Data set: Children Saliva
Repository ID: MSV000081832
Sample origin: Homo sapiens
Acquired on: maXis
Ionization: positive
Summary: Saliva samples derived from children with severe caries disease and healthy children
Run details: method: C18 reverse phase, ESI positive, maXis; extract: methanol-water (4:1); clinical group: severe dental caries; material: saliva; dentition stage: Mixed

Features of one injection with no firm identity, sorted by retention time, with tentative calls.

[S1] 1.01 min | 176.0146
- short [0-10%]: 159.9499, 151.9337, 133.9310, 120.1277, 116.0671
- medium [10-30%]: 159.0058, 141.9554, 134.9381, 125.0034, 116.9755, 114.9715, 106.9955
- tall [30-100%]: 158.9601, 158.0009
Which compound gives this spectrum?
Likely inorganic or metal-containing ion. Estimated probability 0.80.

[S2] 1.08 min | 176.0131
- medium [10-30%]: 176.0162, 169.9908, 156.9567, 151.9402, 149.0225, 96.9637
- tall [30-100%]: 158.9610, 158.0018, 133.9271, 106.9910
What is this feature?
Likely inorganic or metal-containing ion. A better scan would help confirm this. Estimated probability 0.74.

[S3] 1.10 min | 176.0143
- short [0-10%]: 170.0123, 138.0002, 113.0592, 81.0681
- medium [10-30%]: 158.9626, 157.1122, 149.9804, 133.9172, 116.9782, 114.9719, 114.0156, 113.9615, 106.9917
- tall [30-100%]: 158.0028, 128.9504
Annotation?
Likely inorganic or metal-containing ion. A better scan would help confirm this. Estimated probability 0.78.

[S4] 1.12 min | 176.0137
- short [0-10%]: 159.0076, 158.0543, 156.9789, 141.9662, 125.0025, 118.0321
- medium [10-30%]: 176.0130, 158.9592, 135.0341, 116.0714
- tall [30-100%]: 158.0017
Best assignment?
Likely inorganic or metal-containing ion. A better scan would help confirm this. Estimated probability 0.73.

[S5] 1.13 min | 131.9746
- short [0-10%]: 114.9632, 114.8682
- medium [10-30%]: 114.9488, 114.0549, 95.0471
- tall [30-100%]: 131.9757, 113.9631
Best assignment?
Best ion formula, uncertain: C3H2NO3S+. A better scan would help confirm this.

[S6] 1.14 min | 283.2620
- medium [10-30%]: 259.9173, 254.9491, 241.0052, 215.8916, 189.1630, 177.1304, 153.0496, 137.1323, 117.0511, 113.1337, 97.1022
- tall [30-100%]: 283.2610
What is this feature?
Best ion formula, uncertain: C18H35O2+. A better scan would help confirm this.

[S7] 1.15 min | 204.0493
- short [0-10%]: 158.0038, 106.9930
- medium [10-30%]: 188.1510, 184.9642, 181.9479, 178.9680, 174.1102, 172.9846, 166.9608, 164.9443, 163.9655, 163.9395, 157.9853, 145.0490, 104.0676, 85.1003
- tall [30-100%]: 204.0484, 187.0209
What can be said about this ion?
The ion is C8H11FNO2S+. A better scan would help confirm this. Much of the strong signal is not assigned to this ion.

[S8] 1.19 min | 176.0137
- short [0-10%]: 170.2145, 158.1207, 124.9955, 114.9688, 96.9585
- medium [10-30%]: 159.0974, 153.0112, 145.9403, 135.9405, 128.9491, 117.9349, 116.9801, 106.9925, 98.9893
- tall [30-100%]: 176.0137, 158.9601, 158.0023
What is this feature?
Likely iron adduct ion: FeC5H12O3+. A better scan would help confirm this. Estimated probability 0.73.

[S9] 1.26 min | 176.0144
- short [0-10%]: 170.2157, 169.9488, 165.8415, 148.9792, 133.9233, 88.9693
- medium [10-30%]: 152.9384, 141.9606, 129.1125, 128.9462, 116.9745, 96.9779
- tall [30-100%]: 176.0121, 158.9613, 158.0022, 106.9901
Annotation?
Likely iron adduct ion: FeC5H12O3+. A better scan would help confirm this. Estimated probability 0.71.

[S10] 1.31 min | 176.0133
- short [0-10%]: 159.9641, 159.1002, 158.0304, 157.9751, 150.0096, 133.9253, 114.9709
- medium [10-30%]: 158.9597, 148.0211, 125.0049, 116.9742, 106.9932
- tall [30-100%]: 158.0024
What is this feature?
Likely iron adduct ion: FeC5H12O3+. A better scan would help confirm this. Estimated probability 0.75.

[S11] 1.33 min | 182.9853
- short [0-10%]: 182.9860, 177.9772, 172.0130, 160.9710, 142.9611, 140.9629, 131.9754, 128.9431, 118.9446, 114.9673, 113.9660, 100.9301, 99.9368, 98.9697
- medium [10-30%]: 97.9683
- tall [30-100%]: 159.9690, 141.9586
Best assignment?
Likely inorganic or metal-containing ion. Estimated probability 0.80.

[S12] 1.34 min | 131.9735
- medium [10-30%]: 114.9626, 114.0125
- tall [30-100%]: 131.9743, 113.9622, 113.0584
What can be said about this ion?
Likely inorganic or metal-containing ion. A better scan would help confirm this. Estimated probability 0.59.

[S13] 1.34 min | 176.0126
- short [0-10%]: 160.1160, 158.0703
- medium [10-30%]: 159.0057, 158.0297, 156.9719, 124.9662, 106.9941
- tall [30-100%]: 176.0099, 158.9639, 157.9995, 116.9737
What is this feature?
Likely iron adduct ion: FeC5H12O3+. Estimated probability 0.76.

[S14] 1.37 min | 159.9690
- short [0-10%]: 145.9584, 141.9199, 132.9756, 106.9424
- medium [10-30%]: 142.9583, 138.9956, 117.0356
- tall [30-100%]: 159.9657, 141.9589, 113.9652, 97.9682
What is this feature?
Likely inorganic or metal-containing ion. Estimated probability 0.80.

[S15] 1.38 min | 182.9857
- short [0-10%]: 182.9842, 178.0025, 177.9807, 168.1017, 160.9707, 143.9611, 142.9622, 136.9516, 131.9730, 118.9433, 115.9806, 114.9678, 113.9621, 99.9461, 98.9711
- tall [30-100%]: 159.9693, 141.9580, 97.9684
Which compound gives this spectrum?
Likely inorganic or metal-containing ion. Estimated probability 0.80.
